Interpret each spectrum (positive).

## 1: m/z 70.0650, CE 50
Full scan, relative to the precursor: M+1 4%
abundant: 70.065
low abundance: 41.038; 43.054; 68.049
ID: Fragment formulas: 43.054 C3H7+, 41.038 C3H5+. The ion is C4H8N+. Retention 1045 s.

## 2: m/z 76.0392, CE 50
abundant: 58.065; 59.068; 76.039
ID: Ion formula probably C2H6NO2+. Some main peaks are unassigned, so the spectrum may be mixed. Retention 1043 s.

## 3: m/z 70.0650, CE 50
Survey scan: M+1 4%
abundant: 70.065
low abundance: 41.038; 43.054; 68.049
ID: Fragment formulas: 43.054 C3H7+, 41.038 C3H5+. The ion is C4H8N+. Retention 1049 s.

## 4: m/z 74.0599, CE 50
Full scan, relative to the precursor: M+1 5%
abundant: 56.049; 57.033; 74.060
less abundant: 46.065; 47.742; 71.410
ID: Ion C3H8NO+, likely [M+H]+ of C3H7NO; structure open. Retention 1047 s.
Chance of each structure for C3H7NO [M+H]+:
  Aminoacetone, CC(=O)CN 0.39
  Propanamide, CCC(N)=O 0.09
  2-aminoprop-2-en-1-ol, C=C(N)CO 0.03
  other 0.49

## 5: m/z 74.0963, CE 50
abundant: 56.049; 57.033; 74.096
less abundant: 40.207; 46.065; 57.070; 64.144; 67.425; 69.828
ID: Main product ions: 57.070 C4H9+, 46.065 C2H8N+. Ion C4H12N+, likely [M+H]+ of C4H11N; structure open. The spectrum may be mixed. Retention 1050 s.

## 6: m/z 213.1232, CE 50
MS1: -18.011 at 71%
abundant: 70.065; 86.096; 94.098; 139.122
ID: Ion C10H17N2O3+, likely [M+H]+ of C10H16N2O3; structure open. Retention 1046 s.

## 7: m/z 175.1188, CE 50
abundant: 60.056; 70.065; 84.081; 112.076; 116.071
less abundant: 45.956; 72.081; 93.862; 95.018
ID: [M+H]+ of C6H14N4O2, probably Arginine, NC(N)=NCCCC(N)C(=O)O. Class: Carboxylic acids and derivatives. Retention 1050 s.
Chance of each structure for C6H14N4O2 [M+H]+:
  Arginine, NC(N)=NCCCC(N)C(=O)O 0.74
  other 0.26

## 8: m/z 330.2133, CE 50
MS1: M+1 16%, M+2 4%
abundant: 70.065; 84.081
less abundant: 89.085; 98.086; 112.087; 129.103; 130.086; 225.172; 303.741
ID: Ion C14H28N5O4+, likely [M+H]+ of C14H27N5O4; structure open. Retention 1048 s.

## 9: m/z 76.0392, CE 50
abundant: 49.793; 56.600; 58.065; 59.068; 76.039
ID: Ion formula probably C2H6NO2+. Some main peaks are unassigned, so the spectrum may be mixed. Retention 1048 s.

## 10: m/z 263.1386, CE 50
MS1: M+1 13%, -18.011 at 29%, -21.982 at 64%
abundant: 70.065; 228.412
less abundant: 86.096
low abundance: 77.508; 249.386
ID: Ion C14H19N2O3+, likely [M+H]+ of C14H18N2O3; structure open. Retention 1047 s.
Chance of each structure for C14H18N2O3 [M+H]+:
  Prolylyphenylalanine, O=C(O)C(Cc1ccccc1)NC(=O)C1CCCN1 0.30
  other 0.70

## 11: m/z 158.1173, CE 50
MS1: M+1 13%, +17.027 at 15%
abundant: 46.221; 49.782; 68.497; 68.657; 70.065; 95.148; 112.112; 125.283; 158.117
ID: The ion is C8H16NO2+. A better scan would help confirm this. Retention 1046 s.

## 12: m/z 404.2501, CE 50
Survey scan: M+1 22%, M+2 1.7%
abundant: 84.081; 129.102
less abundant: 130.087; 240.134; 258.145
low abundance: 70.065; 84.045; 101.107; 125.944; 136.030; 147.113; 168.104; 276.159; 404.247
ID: Tentatively lysylglutamyllysine, NCCCCC(N)C(=O)NC(CCC(=O)O)C(=O)NC(CCCCN)C(=O)O or a related isomer (C17H33N5O6, [M+H]+). Class: Polypeptides. Retention 1048 s.
Chance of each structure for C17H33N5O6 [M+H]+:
  lysylglutamyllysine, NCCCCC(N)C(=O)NC(CCC(=O)O)C(=O)NC(CCCCN)C(=O)O 0.66
  glutamyllysyllysine, NCCCCC(NC(=O)C(CCCCN)NC(=O)C(N)CCC(=O)O)C(=O)O 0.04
  other 0.30

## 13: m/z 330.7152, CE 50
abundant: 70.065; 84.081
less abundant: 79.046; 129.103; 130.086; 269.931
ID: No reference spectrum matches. No confident formula. By mass alone: 130.086 C6H12NO2+, 129.103 C6H13N2O+, 84.081 C5H10N+, 70.065 C4H8N+. Commonly read as 84.081 (lysine or pipecolate immonium), 70.065 (proline immonium), though other structures fit. Retention 1045 s.

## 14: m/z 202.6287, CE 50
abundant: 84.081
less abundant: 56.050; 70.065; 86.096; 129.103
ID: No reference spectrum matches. No confident formula. Retention 1042 s.

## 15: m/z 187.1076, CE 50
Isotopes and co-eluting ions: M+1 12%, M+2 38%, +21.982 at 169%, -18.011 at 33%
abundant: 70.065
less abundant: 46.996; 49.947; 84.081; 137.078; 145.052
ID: Ion C8H15N2O3+, likely [M+H]+ of C8H14N2O3; structure open. Class: Carboxylic acids and derivatives. Retention 1045 s.
Chance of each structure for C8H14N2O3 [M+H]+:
  Alanyl-proline, CC(N)C(=O)N1CCCC1C(=O)O 0.35
  Methyl prolylglycinate, COC(=O)CNC(=O)C1CCCN1 0.03
  other 0.62

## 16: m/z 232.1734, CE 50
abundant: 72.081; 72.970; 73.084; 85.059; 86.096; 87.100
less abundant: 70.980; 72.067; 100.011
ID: The ion is C11H23N2O3+. The selected precursor is its M+1 isotope peak. Retention 1044 s.

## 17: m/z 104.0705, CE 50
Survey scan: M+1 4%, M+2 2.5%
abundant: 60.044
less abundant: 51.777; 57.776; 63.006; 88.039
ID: Fragment formulas: 88.039 C3H6NO2+, 60.044 C2H6NO+. Ion C4H10NO2+, likely [M+H]+ of C4H9NO2; structure open. Retention 1047 s.
Chance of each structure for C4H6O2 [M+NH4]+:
  CC(=O)C(C)=O 0.13
  other 0.87

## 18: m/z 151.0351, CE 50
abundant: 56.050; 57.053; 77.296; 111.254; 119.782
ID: Probably not a sample metabolite as such: magnesium adduct ion, MgC5H7N2O2+. A better scan would help confirm this. The spectrum may be mixed. Retention 1047 s.

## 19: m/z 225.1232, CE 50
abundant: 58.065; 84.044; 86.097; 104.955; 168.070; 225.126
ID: The ion is C11H17N2O3+. A better scan would help confirm this. The spectrum may be mixed. Retention 1049 s.

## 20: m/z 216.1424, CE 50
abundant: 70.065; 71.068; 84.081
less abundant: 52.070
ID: Likely H-Pro-Val-OH, CC(C)C(NC(=O)C1CCCN1)C(=O)O or a close isomer (C10H18N2O3, [M+H]+). The selected precursor is its M+1 isotope peak. The spectrum may be mixed. Retention 1044 s.

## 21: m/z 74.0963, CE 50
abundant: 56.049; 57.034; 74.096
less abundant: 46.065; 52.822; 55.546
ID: Ion C4H12N+, likely [M+H]+ of C4H11N; structure open. The spectrum may be mixed. Retention 1044 s.

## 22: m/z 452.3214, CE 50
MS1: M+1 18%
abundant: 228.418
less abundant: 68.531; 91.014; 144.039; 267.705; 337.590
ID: Ion formula probably C22H46NO8+. A better scan would help confirm this. Some main peaks are unassigned, so the spectrum may be mixed. Retention 1046 s.

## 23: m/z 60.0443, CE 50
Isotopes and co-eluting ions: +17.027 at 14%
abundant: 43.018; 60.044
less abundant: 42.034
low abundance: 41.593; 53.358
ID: Assigned ions: 43.018 C2H3O+, 42.034 C2H4N+. Tentatively Acetamide, CC(N)=O or a related isomer (C2H5NO, [M+H]+). Class: Carboximidic acids and derivatives. Retention 1048 s.
Chance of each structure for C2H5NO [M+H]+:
  Acetamide, CC(N)=O 0.48
  other 0.52

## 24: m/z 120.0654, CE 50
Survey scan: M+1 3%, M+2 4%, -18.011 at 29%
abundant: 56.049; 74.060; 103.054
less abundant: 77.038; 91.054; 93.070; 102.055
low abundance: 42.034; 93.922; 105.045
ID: Fragments: 102.055 C4H8NO2+, 74.060 C3H8NO+, 56.049 C3H6N+. The ion is C4H10NO3+. Retention 1050 s.

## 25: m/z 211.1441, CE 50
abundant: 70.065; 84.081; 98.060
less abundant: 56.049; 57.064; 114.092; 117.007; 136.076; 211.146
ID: Peaks explained: 136.076 C8H10NO+, 98.060 C5H8NO+, 84.081 C5H10N+, 70.065 C4H8N+. Ion C11H19N2O2+, likely [M+H]+ of C11H18N2O2; structure open. The spectrum may be mixed. Retention 1051 s.
Chance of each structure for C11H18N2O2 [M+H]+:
  Cyclo(proline-leucine), CC(C)CC1NC(=O)C2CCCN2C1=O 0.19
  CC(C)C1C(=O)N2CCCC2C(=O)N1C 0.05
  other 0.76

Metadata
Source: Escherichia coli
MS platform: Thermo Orbitrap Exploris 240
Treatment: untreated growth control
Time: 2 h
Material: culture supernatant
Strain: clinical isolate
Sample: timepoint: 2h; sample source: E coli bacteria medium supernatant
Study: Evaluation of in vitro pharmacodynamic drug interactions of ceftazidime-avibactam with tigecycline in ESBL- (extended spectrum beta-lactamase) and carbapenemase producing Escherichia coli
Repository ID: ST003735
